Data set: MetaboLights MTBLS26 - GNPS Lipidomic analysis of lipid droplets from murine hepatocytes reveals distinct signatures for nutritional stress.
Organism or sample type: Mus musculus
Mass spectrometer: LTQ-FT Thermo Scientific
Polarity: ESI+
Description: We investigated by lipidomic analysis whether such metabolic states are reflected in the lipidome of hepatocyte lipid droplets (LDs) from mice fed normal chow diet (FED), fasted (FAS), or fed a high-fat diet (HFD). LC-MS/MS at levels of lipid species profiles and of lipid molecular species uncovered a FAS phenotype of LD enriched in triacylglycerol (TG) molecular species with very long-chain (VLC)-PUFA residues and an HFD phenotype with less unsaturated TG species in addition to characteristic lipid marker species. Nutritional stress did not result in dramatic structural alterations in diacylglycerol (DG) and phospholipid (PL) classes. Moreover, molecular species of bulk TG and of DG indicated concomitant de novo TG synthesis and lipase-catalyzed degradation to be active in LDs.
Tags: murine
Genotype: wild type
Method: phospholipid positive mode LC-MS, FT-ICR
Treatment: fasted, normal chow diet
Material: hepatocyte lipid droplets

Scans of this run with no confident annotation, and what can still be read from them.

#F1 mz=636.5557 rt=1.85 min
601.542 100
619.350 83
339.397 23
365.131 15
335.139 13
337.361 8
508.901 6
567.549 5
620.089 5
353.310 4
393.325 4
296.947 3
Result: Best ion formula, uncertain: C39H74NO5+. This scan alone may not settle the call.
Fragment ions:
  339.397: C24H51+

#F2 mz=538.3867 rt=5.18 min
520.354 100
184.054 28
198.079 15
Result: A weak lead: LPC 19:0, C27H56NO7P, [M+H]+. This scan alone may not settle the call.

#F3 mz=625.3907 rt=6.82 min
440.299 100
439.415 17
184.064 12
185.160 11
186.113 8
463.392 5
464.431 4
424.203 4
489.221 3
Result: A weak lead: PS 24:0, C30H58NO10P, [M+H]+. The selected precursor is its M+1 isotope peak.

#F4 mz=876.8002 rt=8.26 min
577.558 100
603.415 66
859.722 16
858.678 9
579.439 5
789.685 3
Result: Best ion formula, uncertain: C55H106NO6+.
Fragment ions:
  577.558: C38H73O3+

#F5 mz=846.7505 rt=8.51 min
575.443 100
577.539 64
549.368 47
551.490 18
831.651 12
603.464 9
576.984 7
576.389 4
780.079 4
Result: Best ion formula, uncertain: C53H100NO6+. This scan alone may not settle the call. Much of the strong signal is not assigned to this ion.

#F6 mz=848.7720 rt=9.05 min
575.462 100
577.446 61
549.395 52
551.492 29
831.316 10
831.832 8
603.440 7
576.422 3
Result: Best ion formula, uncertain: C53H102NO6+. This scan alone may not settle the call. Much of the strong signal is not assigned to this ion.

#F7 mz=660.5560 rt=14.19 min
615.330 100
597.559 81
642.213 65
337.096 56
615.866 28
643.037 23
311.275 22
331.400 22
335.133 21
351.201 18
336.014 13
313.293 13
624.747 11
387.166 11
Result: Best ion formula, uncertain: C41H74NO5+. Much of the strong signal is not assigned to this ion.

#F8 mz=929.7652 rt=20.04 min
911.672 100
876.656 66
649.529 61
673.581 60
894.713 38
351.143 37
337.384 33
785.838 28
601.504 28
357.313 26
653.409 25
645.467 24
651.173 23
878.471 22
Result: Best ion formula, uncertain: C61H101O6+. Much of the strong signal is not assigned to this ion.
